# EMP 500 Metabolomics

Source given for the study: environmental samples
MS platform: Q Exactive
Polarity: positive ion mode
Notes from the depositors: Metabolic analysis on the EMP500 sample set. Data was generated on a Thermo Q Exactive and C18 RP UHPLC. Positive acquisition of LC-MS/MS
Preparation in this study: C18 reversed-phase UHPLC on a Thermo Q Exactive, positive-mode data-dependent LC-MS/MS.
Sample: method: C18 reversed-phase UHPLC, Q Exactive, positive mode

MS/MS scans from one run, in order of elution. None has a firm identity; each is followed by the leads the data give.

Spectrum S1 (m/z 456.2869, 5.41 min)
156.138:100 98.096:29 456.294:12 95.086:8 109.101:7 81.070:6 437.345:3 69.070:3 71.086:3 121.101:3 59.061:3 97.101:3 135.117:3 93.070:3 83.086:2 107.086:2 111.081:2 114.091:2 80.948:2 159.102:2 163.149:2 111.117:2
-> Ion C26H43KNO3+, likely [M+K]+ of C26H43NO3; structure open. Likely class: Carboxylic acids and derivatives. Another ion of the same compound would help confirm this. Confidence 0.81.
Annotated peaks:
  81.070 C6H9+
  95.086 C7H11+
  98.096 C6H12N+
  109.101 C8H13+
  156.138 C9H18NO+

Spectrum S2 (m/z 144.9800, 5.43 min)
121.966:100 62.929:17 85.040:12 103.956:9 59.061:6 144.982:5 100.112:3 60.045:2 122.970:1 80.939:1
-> Reads as inorganic or metal-containing ion. This scan alone may not settle the call. Confidence 0.78.

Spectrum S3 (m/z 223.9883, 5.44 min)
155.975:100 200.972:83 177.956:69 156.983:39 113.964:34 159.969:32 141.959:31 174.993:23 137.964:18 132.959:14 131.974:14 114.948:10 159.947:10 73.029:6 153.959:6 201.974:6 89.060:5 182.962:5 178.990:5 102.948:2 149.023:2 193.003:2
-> Reads as inorganic or metal-containing ion. Confidence 0.80.
